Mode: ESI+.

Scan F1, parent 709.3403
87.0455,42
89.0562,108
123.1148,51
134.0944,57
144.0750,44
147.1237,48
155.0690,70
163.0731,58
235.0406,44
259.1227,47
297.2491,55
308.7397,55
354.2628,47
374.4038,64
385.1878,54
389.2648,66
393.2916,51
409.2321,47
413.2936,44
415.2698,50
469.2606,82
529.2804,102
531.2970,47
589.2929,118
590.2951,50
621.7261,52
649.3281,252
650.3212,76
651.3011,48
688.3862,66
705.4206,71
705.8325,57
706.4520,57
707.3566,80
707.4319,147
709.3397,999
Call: Best ion formula, uncertain: C34H54NaO14+. This scan alone may not settle the call. It comes off at 357 s.

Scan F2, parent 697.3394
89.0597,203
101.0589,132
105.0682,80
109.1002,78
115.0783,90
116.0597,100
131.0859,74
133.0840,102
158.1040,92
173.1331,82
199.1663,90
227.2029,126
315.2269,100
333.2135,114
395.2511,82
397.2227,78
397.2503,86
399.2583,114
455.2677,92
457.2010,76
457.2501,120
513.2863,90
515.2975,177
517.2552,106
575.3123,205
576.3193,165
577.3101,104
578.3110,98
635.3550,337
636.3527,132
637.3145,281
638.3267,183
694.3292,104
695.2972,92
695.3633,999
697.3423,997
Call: Best ion formula, uncertain: C33H54NaO14+. This scan alone may not settle the call. It comes off at 357 s.

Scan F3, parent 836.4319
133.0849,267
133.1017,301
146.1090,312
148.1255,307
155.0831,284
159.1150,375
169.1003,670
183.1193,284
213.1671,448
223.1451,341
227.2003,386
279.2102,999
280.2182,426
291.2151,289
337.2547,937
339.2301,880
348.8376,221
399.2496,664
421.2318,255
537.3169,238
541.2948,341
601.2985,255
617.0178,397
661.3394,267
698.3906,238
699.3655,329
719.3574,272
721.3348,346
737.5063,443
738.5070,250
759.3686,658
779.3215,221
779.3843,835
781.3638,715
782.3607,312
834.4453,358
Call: Best ion formula, uncertain: C39H66NO18+. This scan alone may not settle the call. It comes off at 358 s.

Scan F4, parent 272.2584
87.0476,61
104.0724,37
133.1018,36
190.9611,31
212.2401,192
213.2454,29
227.2060,38
230.2475,889 (C14H32NO+ (C2H2O lost))
231.2059,32
231.2501,185
232.2417,51
254.2507,235
258.1834,42
272.2566,999 (C16H34NO2+ (precursor))
Call: The ion is C16H34NO2+. This scan alone may not settle the call. It comes off at 359 s.

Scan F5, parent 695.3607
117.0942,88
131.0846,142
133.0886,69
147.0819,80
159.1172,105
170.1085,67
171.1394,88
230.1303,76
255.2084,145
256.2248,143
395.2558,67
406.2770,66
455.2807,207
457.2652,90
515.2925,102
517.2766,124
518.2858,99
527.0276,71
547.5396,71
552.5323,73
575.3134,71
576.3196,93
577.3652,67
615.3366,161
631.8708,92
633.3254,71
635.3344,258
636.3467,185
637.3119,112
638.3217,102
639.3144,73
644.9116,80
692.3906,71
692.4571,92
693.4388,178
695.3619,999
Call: The ion is C36H55O13+. This scan alone may not settle the call. It comes off at 359 s.

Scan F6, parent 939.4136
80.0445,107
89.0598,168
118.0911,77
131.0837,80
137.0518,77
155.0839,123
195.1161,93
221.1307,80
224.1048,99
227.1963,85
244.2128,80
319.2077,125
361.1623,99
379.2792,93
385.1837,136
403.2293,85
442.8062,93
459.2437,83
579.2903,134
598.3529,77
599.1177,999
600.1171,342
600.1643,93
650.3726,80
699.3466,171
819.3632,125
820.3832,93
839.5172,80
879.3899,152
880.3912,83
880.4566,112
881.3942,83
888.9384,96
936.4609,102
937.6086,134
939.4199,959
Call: Mass differences fit C2H4O2 to 879.3899. Small ions: 89.0598 C4H9O2+. Possible markers: 89.0598 (polyethylene glycol unit). No confident formula. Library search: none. It comes off at 359 s.

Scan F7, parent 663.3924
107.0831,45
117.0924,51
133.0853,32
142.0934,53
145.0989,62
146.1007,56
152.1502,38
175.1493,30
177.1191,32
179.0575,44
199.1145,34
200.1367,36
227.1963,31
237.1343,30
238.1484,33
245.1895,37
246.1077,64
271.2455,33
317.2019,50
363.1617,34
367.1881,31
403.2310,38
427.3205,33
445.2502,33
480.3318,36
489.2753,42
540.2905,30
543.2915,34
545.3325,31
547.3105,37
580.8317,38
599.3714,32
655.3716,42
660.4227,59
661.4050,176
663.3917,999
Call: Best ion formula, uncertain: C33H59O13+. This scan alone may not settle the call. It comes off at 360 s.

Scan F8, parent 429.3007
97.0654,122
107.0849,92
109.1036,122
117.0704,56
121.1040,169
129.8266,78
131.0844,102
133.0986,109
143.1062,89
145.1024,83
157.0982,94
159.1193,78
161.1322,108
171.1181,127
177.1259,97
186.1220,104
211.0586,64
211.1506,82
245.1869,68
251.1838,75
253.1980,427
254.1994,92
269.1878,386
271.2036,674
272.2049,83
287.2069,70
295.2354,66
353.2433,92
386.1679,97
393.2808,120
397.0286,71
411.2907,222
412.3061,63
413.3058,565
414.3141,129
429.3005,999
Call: The ion is C27H41O4+. This scan alone may not settle the call. It comes off at 360 s.

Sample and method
Source: Homo sapiens
Mass spectrometer: maXis impact HD
Study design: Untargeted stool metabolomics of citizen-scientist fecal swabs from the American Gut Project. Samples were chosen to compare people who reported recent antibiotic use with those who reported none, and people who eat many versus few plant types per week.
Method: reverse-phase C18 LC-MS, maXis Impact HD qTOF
Material: stool (fecal swab)
Extract: 90% ethanol-water
Dataset: American Gut Phase 1 - Metabolomics
